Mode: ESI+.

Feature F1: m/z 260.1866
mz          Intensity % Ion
260.1846    100         C13H26NO4+ precursor
85.0271     23          C4H5O2+
201.1117    12          C10H17O4+
161.9866    10
217.9899    7
86.0316     7
90.9757     4
81.0313     4
-> Tentative composition C13H26NO4+. Observed at 155 s.

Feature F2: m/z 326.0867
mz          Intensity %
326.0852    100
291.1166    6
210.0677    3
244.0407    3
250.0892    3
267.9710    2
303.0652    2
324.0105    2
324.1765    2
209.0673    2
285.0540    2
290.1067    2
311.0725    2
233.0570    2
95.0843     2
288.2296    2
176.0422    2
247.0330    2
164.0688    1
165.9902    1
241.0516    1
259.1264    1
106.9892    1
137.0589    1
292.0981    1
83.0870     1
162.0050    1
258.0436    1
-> Tentatively Midazolam, Cc1ncc2n1-c1ccc(Cl)cc1C(c1ccccc1F)=NC2 (C18H13ClFN3, [M+H]+). Observed at 183 s.

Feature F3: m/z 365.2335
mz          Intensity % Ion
347.2224    100         C21H31O4+
329.2137    75          C21H29O3+
348.2289    32
311.2015    25          C21H27O2+
299.2028    23          C20H27O2+
365.2281    20          C21H33O5+ precursor
363.2195    19
277.0081    18
253.1913    14
149.1295    12
243.1691    11
173.0604    10          C11H9O2+
130.0855    10
132.0876    10
150.1384    10
183.1187    10          C14H15+
322.0304    10
227.1432    9
233.1534    9           C15H21O2+
287.1970    9
179.0795    9
212.0933    9
235.1354    8           C14H19O3+
237.1651    8           C18H21+
318.0366    8
345.2064    8
229.1177    8
284.2198    8
-> Tentatively Tetrahydrocortisone, CC12CCC(O)CC1CCC1C2C(=O)CC2(C)C1CCC2(O)C(=O)CO (C21H32O5, [M+H]+). Observed at 180 s.
Possible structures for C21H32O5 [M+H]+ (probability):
- 0.56 Tetrahydrocortisone, CC12CCC(O)CC1CCC1C2C(=O)CC2(C)C1CCC2(O)C(=O)CO
- 0.08 18-Hydroxy-11-dehydrotetrahydrocorticosterone, CC12CCC(O)CC1CCC1C2C(=O)CC2(CO)C(C(=O)CO)CCC12
- 0.36 not listed

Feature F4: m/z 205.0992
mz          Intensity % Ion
188.0712    100         C11H10NO2+
146.0589    36          C9H8NO+
144.0824    24          C10H10N+
189.0738    23
132.0792    14          C9H10N+ from *Cc1c[nH]c2ccccc12
205.0961    8           C11H13N2O2+ precursor
164.0857    8
144.9735    7
163.9660    6
147.0646    6
187.0678    5
118.0646    5           C8H8N+ from *c1c[nH]c2ccccc12
190.0781    5
-> [M+H]+ of C11H12N2O2, probably Tryptophan, NC(Cc1c[nH]c2ccccc12)C(=O)O. Class: Indoles and derivatives. Observed at 73 s.
Possible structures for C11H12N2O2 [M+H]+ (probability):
- 0.82 Tryptophan, NC(Cc1c[nH]c2ccccc12)C(=O)O
- 0.18 not listed

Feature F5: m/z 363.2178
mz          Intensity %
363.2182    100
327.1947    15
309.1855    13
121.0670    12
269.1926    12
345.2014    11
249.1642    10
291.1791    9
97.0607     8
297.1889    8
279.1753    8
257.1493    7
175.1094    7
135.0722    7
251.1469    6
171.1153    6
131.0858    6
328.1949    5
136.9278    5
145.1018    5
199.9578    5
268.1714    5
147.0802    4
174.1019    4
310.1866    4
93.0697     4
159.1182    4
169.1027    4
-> Ion C21H31O5+, likely [M+H]+ of C21H30O5; structure open. Observed at 186 s.

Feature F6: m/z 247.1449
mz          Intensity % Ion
188.0710    100         C11H10NO2+
146.0594    23          C9H8NO+
189.0718    19
247.1465    15          C14H19N2O2+ precursor
188.0401    6
125.0884    6
189.0994    5
144.0837    5
156.9958    4
170.0565    4
118.9934    4
119.0668    4
205.1001    3
124.0828    3
176.0693    2
190.2130    2
-> The ion is C14H19N2O2+. This scan alone may not settle the call. Observed at 116 s.

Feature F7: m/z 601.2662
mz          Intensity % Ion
601.2642    100         C33H37N4O7+ precursor
301.1193    61
301.1571    42
255.1126    33          C15H15N2O2+
285.1286    29          C21H17O+
299.1360    14
300.1476    14
411.1608    11          C27H23O4+
568.2473    10
256.1140    10
284.1286    9           C17H18NO3+
463.3045    9
302.1161    8
365.1484    7
267.1100    7
412.1651    7
595.5388    7
191.1202    7
393.1477    7
204.1026    6           C12H14NO2+
431.1468    6           C26H23O6+
576.3344    6
224.1092    6           C15H14NO+
257.1308    6
526.2554    6
497.2090    6
321.1247    5
223.1324    5           C13H19O3+
-> Ion C33H37N4O7+, likely [M+H]+ of C33H36N4O7; structure open. Observed at 172 s.

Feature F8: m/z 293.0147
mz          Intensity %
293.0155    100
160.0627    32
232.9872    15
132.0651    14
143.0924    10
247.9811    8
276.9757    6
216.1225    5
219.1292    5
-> The ion is C9H10N4NaO2S2+. This ion alone may not settle the call. Observed at 147 s.

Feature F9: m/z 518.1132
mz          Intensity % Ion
518.1116    100         C24H22ClFN3O7+ precursor
324.0702    66
342.0819    24          C18H14ClFN3O+
326.0682    19
325.0712    11
344.0783    9
203.0364    7
343.0816    6
297.0588    5
205.0383    4
299.0561    3
327.0679    2
345.0837    2
168.0671    2
176.0275    2
296.0508    1
228.0323    1
304.0636    1
289.1085    1
169.0693    1
298.0614    1
283.0407    1
151.0355    1
346.0904    1
251.8557    1
306.9934    1
188.0745    1
-> Tentatively 1-hydroxymidazolam beta-glucuronide, O=C(O)C1OC(OCc2ncc3n2-c2ccc(Cl)cc2C(c2ccccc2F)=NC3)C(O)C(O)C1O or a related isomer (C24H21ClFN3O7, [M+H]+). Class: Benzodiazepines. Observed at 170 s.
Possible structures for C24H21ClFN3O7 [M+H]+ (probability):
- 0.67 1-hydroxymidazolam beta-glucuronide, O=C(O)C1OC(OCc2ncc3n2-c2ccc(Cl)cc2C(c2ccccc2F)=NC3)C(O)C(O)C1O
- 0.05 4-hydroxymidazolam beta-glucuronide, Cc1ncc2n1-c1ccc(Cl)cc1C(c1ccccc1F)=NC2OC1OC(C(=O)O)C(O)C(O)C1O
- 0.28 not listed

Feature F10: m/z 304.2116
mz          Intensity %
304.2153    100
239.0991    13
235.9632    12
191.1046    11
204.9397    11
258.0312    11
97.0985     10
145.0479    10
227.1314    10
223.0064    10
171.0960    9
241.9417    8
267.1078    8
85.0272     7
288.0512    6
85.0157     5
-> The ion is C15H30NO5+. This scan alone may not settle the call. Observed at 159 s.

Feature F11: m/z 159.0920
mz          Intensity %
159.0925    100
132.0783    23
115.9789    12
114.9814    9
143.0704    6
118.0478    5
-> The ion is C10H11N2+. This scan alone may not settle the call. Observed at 78 s.

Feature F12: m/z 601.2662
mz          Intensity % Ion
601.2684    100         C33H37N4O7+ precursor
301.1200    52
301.1580    38
255.1136    19          C15H15N2O2+
411.1538    12          C22H23N2O6+
285.1228    12
300.1461    10
302.1225    10
283.1066    9
299.1415    8
347.1448    7           C26H19O+
191.1169    6           C11H15N2O+
267.1103    6
394.1434    6
225.1041    5           C14H13N2O+
302.1493    5           C16H20N3O3+
307.1406    5
256.1150    4
412.1626    4
227.1200    4           C14H15N2O+
376.1396    4           C19H22NO7+
260.8586    4
257.1228    4           C10H17N4O4+
241.1352    4           C15H17N2O+
393.1467    3
197.1077    3           C13H13N2+
266.1287    3           C16H16N3O+
375.1338    3
-> Ion C33H37N4O7+, likely [M+H]+ of C33H36N4O7; structure open. Class: Tetrapyrroles and derivatives. Observed at 171 s.

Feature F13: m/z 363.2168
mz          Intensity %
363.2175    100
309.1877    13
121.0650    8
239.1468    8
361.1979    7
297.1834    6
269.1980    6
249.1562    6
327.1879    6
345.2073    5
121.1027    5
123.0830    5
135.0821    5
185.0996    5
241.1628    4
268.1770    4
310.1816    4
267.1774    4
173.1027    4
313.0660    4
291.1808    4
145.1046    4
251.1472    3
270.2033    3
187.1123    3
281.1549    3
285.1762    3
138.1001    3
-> Tentatively Hydrocortisone, CC12CCC(=O)C=C1CCC1C2C(O)CC2(C)C1CCC2(O)C(=O)CO or a related isomer (C21H30O5, [M+H]+). Observed at 187 s.

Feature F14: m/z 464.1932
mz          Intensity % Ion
288.1585    100         C17H22NO3+
464.1938    44          C23H30NO9+ precursor
203.0708    32          C12H11O3+
289.1627    15
431.2474    7
182.1089    6
177.1123    6           C8H17O4+
422.9200    6
171.0482    6           C4H11O7+
313.0669    6
259.9352    5
316.9005    4
326.3593    4
291.0836    4           C15H15O6+
445.1512    4
256.1841    4
136.9227    4
261.0392    4
286.1646    4
289.2167    4
301.1174    4
379.1094    4
288.2559    4
271.0634    4
286.1112    4
434.9432    3
439.1966    3
255.2193    3
-> Ion C23H30NO9+, likely [M+H]+ of C23H29NO9; structure open. Observed at 183 s.
Possible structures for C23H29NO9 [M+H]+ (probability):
- 0.20 COc1cc(C=CC=CC(=O)N2CCCCC2)ccc1OC1OC(C(=O)O)C(O)C(O)C1O (in silico)
- 0.80 not listed

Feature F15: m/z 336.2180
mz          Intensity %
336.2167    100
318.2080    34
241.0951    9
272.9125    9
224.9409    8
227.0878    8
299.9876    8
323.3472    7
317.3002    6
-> Precursor loses H2O to 318.2080. Ranked ion formulas (unconfirmed): C19H30NO4+ (23% of fragment height). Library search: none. Observed at 166 s.

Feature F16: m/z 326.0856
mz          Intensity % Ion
326.0854    100         C18H14ClFN3+ precursor
291.1158    14
209.0639    4
285.0545    3
290.1117    3           C18H13FN3+
311.0572    3
244.0332    3           C14H8ClFN+
123.0382    2
292.1216    2
153.1848    2
223.0783    2
95.0443     2
128.0913    2
275.0873    1
205.0566    1
264.1110    1
208.9979    1
208.0583    1
210.0642    1
263.1017    1
309.0548    1
217.0244    1
224.0819    1
286.0661    1
271.1095    1
150.0082    1
264.9679    1
298.3612    1
-> Tentatively Midazolam, Cc1ncc2n1-c1ccc(Cl)cc1C(c1ccccc1F)=NC2 (C18H13ClFN3, [M+H]+). Observed at 181 s.
Possible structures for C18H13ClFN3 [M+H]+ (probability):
- 0.56 Midazolam, Cc1ncc2n1-c1ccc(Cl)cc1C(c1ccccc1F)=NC2
- 0.44 not listed

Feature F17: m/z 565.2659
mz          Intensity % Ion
389.2321    100
565.2609    46
217.0325    26
493.2327    9
390.2166    9
165.0822    7
271.0193    6
391.2362    6
407.2330    6
472.2697    6
219.1225    6           C10H19O5+
563.2590    6
199.0222    6
218.0366    6
226.8882    6
240.1236    6
551.3586    6
477.1035    5
440.1096    5
505.1525    5
365.9984    5
389.1713    5
486.1932    5
195.0834    5
357.1616    5
462.0173    5
527.5527    5
247.0057    5
-> Tentative composition C27H42NaO11+. This ion alone may not settle the call. Observed at 176 s.

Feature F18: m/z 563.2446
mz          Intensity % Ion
387.2175    100
563.2426    51          C27H40NaO11+ precursor
389.2347    25          C23H33O5+
199.0242    23          C8H7O6+
472.7757    15
405.2324    13
186.0896    13
502.0419    12
390.2445    12
506.1207    11
543.0823    11
313.0189    11
495.3917    11
265.1194    10
390.2245    10
560.8056    10
384.0056    10
243.1756    9           C17H23O+
421.0897    9
514.5150    9
560.9623    9
240.9469    9
347.2671    9
356.0559    9
370.2151    9
276.8315    9
133.0845    8           C6H13O3+
530.1439    8
-> Tentative composition C27H40NaO11+. This scan alone may not settle the call. Observed at 180 s.

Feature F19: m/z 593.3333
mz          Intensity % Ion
593.3340    100         C33H45N4O6+ precursor
343.1660    95
344.1725    75
591.3179    60
469.2532    24
468.2509    22
345.1730    14
467.2349    12          C30H31N2O3+
470.2679    10
285.1602    10          C17H21N2O2+
466.2286    9           C26H32N3O5+
211.1280    8           C7H19N2O5+
271.1419    6
471.2661    5           C30H35N2O3+
165.0752    4
270.1333    4
444.0275    3
397.1843    3
127.0949    3
182.0898    3
177.1111    3
435.3859    3
537.8684    3
327.1356    3
549.1353    3
378.1071    3
269.1595    3
326.0902    2
-> Ion C33H45N4O6+, likely [M+H]+ of C33H44N4O6; structure open. Class: Tetrapyrroles and derivatives. Observed at 182 s.
Possible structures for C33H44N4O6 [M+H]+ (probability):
- 0.12 CCC1=C(C)C(=O)NC1CC1=NC(=Cc2[nH]c(CC3NC(=O)C(CC)C3C)c(C)c2CCC(=O)O)C(CCC(=O)O)=C1C (in silico)
- 0.04 CCC=C(C)C(Cc1[nH]c(C=C2N=C(CC3NC(=O)C(C)=C3CC)C(C)=C2CCC(=O)O)c(CCC(=O)O)c1C)NC=O
- 0.84 not listed

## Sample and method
Sample origin: Homo sapiens
Mass spectrometer: maXis
Study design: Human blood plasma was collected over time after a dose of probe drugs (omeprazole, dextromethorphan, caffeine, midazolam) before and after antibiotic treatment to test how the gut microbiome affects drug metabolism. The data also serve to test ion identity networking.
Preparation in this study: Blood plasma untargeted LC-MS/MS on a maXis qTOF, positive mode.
Clinical group: after antibiotics
Material: blood plasma
Time: 030 min after dosing
Method: LC-MS/MS positive mode maXis
Treatment: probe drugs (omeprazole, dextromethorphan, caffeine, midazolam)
Project: INN - Drug Metabolism Blood
